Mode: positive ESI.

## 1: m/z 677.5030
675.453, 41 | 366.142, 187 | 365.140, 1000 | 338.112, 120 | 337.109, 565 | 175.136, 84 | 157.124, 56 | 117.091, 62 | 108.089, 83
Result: Ion formula probably C37H70N2NaO7+. This scan alone may not settle the call. RT 539 s.

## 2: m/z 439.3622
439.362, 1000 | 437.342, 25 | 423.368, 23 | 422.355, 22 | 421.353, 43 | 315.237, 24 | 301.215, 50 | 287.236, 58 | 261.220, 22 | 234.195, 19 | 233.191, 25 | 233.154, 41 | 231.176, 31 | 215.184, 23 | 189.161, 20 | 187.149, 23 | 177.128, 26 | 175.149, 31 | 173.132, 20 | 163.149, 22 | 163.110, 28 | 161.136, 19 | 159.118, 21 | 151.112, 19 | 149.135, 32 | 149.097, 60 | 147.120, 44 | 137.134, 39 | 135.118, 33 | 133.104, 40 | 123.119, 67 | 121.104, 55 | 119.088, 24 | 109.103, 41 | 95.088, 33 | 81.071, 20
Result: Likely formula C30H46O2 ([M+H]+, ion C30H47O2+). Class: Prenol lipids. This scan alone may not settle the call. RT 546 s.
Candidates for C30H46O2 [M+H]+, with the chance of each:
Olean-12-ene-3,11-dione, CC1(C)CCC2(C)CCC3(C)C(=CC(=O)C4C5(C)CCC(=O)C(C)(C)C5CCC43C)C2C1 (0.24)
CC1CCC2(C)CCC3(C)C(=CC(=O)C4C5(C)CCC(=O)C(C)(C)C5CCC43C)C2C1C (0.13)
CC1(CO)CCC2(C)CCC3(C)C(=CC(=O)C4C5(C)CC=CC(C)(C)C5CCC43C)C2C1 (0.10)
none of these (0.53)
Annotated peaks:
81.071 C6H9+
109.103 C8H13+
135.118 C10H15+
137.134 C10H17+
149.097 C10H13O+
151.112 C10H15O+
159.118 C12H15+
163.149 C12H19+
173.132 C13H17+
175.149 C13H19+
177.128 C12H17O+
187.149 C14H19+
231.176 C16H23O+
233.154 C15H21O2+
233.191 C16H25O+
261.220 C18H29O+
287.236 C20H31O+
301.215 C20H29O2+
439.362 precursor

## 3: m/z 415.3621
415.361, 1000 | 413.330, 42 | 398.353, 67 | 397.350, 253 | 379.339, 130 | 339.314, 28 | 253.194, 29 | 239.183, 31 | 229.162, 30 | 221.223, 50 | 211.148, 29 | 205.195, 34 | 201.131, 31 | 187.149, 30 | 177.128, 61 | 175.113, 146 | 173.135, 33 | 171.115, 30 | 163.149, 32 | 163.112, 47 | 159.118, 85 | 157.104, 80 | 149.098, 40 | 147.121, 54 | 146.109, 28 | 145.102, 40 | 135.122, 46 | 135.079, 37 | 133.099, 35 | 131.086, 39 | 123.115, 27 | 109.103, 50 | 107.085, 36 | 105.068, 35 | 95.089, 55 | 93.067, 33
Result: Likely formula C28H46O2 ([M+H]+, ion C28H47O2+). Class: Steroids and steroid derivatives. RT 548 s.
Candidates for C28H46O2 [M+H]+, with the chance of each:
CC(C)C(C)CCC(C)C1CCC2C3C(C=O)=C4CC(O)CCC4(C)C3CCC12C (0.17)
7-Ketocampesterol, CC(C)C(C)CCC(C)C1CCC2C3C(=O)C=C4CC(O)CCC4(C)C3CCC12C (0.12)
CCC(CCCC1CCC2C3C(=O)C=C4CC(O)CCC4(C)C3CCC12C)C(C)C (0.03)
none of these (0.68)
Annotated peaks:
107.085 C8H11+
109.103 C8H13+
123.115 C9H15+
131.086 C10H11+
135.079 C9H11O+
145.102 C11H13+
149.098 C10H13O+
159.118 C12H15+
163.112 C11H15O+
163.149 C12H19+
175.113 C12H15O+
177.128 C12H17O+
187.149 C14H19+
205.195 C15H25+
211.148 C16H19+
379.339 C28H43+ loss of 2 H2O
397.350 C28H45O+ loss of H2O
415.361 precursor

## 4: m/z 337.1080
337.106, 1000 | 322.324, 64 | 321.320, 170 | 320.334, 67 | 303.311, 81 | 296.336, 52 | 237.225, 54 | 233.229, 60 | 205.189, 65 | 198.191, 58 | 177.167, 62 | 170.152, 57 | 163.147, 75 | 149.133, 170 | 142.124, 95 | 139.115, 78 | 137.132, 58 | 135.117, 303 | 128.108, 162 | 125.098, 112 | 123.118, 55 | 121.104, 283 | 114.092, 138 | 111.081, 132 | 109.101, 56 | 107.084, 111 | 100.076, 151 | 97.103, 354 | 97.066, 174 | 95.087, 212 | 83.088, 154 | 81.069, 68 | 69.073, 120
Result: Ion formula probably C18H18NaO5+. This scan alone may not settle the call. RT 551 s.

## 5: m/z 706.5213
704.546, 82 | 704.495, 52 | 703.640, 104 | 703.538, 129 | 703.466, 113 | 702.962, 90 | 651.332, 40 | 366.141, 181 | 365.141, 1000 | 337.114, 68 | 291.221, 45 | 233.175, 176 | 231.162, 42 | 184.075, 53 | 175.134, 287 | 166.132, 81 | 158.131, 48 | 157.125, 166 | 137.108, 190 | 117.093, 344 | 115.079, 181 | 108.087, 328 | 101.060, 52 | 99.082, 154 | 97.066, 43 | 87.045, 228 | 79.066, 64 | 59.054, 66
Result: Ion formula probably C41H73NO6P+. This ion alone may not settle the call. RT 551 s.

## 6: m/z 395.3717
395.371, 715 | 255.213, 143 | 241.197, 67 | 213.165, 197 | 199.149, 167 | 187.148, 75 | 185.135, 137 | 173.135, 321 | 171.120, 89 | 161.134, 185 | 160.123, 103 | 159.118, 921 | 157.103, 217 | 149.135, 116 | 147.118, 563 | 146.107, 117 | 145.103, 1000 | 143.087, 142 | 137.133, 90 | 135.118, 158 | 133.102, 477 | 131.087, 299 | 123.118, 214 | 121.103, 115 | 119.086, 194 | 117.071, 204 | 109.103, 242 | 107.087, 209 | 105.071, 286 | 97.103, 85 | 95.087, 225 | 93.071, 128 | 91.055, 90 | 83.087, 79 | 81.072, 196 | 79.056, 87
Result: Ion formula probably C29H47+. This scan alone may not settle the call. RT 554 s.
Candidates, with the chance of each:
Ikshusterol, CCC(CCC(C)C1CCC2C3C(O)C=C4CC(O)CCC4(C)C3CCC12C)C(C)C as [M+H-2H2O]+ (0.13)
Stigmast-4-ene-3,6-diol, CCC(CCC(C)C1CCC2C3CC(O)C4=CC(O)CCC4(C)C3CCC12C)C(C)C as [M+H-2H2O]+ (0.03)
CCC(CCC(C)C1CCC2C3C=CC4=CC=CCC4(C)C3CCC12C)C(C)C as [M+H]+ (0.03)
none of these (0.81)
Annotated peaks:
79.056 C6H7+
81.072 C6H9+
83.087 C6H11+
91.055 C7H7+
93.071 C7H9+
95.087 C7H11+
97.103 C7H13+
105.071 C8H9+
107.087 C8H11+
117.071 C9H9+
119.086 C9H11+
123.118 C9H15+
131.087 C10H11+
133.102 C10H13+
135.118 C10H15+
137.133 C10H17+
143.087 C11H11+
145.103 C11H13+
147.118 C11H15+
157.103 C12H13+
159.118 C12H15+
161.134 C12H17+
185.135 C14H17+
187.148 C14H19+
199.149 C15H19+
213.165 C16H21+
241.197 C18H25+
255.213 C19H27+
395.371 precursor

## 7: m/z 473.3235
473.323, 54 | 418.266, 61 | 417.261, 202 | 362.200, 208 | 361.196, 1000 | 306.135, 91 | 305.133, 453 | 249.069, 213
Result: Likely formula C29H45O3P ([M+H]+, ion C29H46O3P+). This scan alone may not settle the call. RT 556 s.
Candidates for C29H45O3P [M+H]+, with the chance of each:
CC(C)(C)c1ccc(OP(C)(=O)Oc2ccc(C(C)(C)C)cc2C(C)(C)C)c(C(C)(C)C)c1 (0.20)
bis(2,4-ditert-butylphenyl) methyl phosphite, COP(Oc1ccc(C(C)(C)C)cc1C(C)(C)C)Oc1ccc(C(C)(C)C)cc1C(C)(C)C (0.11)
Cc1cc(C(C)(C)C)c(OP(O)Oc2ccc(C(C)(C)C)cc2C(C)(C)C)c(C(C)(C)C)c1 (0.09)
none of these (0.60)
Annotated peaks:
305.133 C17H22O3P+
361.196 C21H30O3P+
417.261 C25H38O3P+ loss of C4H8
473.323 precursor

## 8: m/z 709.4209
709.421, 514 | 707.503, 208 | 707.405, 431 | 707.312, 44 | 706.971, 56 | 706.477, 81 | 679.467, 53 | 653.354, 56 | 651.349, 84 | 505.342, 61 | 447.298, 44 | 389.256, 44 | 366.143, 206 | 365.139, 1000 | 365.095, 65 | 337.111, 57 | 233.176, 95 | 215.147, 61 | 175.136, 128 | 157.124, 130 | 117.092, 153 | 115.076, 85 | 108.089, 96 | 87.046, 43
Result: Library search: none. No formula scored well. RT 558 s.

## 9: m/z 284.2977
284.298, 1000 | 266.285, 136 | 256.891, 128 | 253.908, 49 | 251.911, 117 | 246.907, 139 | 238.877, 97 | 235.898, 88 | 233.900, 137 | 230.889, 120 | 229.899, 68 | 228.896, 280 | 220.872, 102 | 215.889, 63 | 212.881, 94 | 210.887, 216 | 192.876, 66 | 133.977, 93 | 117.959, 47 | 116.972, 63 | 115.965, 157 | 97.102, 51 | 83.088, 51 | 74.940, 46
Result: Reads as inorganic or metal-containing ion. RT 559 s.

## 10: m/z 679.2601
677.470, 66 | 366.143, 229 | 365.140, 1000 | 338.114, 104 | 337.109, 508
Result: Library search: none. Candidate ion formulas, none certain: C33H43O15+, score 0.34. RT 559 s.

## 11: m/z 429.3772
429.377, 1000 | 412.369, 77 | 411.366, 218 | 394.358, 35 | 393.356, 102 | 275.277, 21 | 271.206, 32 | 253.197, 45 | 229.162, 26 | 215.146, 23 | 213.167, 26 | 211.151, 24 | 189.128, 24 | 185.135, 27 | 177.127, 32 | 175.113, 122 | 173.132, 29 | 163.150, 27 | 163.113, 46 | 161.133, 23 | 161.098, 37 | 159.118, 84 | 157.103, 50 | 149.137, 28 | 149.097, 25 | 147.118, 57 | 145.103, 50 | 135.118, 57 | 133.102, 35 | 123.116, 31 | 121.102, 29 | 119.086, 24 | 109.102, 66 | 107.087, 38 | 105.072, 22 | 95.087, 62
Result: [M+H]+ of C29H48O2; a weak lead is CCC(CCC(C)C1CCC2C3C(=O)C=C4CC(O)CCC4(C)C3CCC12C)C(C)C or something close to it. Class: Steroids and steroid derivatives. RT 562 s.
Candidates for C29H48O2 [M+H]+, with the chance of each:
CCC(CCC(C)C1CCC2C3C(=O)C=C4CC(O)CCC4(C)C3CCC12C)C(C)C (0.35)
CCC(CCC(C)C1CCC2C3C(C=O)=C4CC(O)CCC4(C)C3CCC12C)C(C)C (0.07)
Stigmastane-3,6-dione, CCC(CCC(C)C1CCC2C3CC(=O)C4CC(=O)CCC4(C)C3CCC12C)C(C)C (0.05)
none of these (0.53)
Annotated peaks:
95.087 C7H11+
105.072 C8H9+
107.087 C8H11+
109.102 C8H13+
119.086 C9H11+
121.102 C9H13+
123.116 C9H15+
133.102 C10H13+
135.118 C10H15+
145.103 C11H13+
147.118 C11H15+
149.097 C10H13O+
157.103 C12H13+
159.118 C12H15+
161.098 C11H13O+
161.133 C12H17+
163.113 C11H15O+
163.150 C12H19+
173.132 C13H17+
175.113 C12H15O+
177.127 C12H17O+
185.135 C14H17+
189.128 C13H17O+
229.162 C16H21O+
271.206 C19H27O+
393.356 C29H45+ loss of 2 H2O
411.366 C29H47O+ loss of H2O
429.377 precursor

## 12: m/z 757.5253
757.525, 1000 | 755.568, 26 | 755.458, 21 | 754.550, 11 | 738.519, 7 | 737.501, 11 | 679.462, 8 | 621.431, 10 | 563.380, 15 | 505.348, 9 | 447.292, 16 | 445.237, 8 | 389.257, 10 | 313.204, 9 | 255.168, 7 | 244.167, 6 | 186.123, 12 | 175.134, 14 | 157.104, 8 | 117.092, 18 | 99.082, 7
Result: Ion formula probably C42H75N2NaO6P+. This ion alone may not settle the call. RT 563 s.

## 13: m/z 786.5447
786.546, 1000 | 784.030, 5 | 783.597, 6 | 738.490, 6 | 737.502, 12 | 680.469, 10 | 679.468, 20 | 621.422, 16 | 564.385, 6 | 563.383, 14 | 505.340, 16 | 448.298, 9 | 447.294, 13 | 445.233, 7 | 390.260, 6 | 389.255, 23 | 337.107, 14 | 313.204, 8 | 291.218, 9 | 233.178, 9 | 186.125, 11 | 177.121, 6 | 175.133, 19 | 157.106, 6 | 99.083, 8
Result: Ion formula probably C44H78NNaO7P+. This ion alone may not settle the call. RT 574 s.
Annotated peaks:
175.133 C9H19O3+
186.125 C11H17NNa+
786.546 precursor

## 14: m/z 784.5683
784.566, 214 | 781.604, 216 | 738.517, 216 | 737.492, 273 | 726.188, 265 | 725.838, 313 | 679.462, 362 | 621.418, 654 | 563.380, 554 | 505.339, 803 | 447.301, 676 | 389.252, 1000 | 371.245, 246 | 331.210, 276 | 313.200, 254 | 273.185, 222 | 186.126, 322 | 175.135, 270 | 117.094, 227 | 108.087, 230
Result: Ion formula probably C44H83NO6PS+. This scan alone may not settle the call. RT 577 s.

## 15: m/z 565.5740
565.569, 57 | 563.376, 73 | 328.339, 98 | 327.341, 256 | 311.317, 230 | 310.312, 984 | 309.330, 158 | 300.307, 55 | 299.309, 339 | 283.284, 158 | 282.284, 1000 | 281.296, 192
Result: Composition C36H73N2O2+; not identified further. RT 579 s.
Annotated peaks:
281.296 C18H37N2+
299.309 C18H39N2O+
309.330 C20H41N2+
310.312 C20H40NO+
327.341 C20H43N2O+
565.569 precursor

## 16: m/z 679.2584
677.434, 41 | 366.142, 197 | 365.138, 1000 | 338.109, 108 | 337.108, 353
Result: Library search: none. Candidate ion formulas, none certain: C33H43O15+, score 0.34; C31H44NaO15+, score 0.16. RT 590 s.

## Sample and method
Species: Homo sapiens
Mass spectrometer: maXis
Preparation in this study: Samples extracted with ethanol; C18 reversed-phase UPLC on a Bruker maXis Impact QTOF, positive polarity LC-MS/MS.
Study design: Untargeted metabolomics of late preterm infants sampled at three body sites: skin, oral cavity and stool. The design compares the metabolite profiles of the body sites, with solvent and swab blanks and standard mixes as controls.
Clinical group: healthy late preterm infant
Material: skin swab
Method: C18 RP-UPLC maXis Impact positive mode
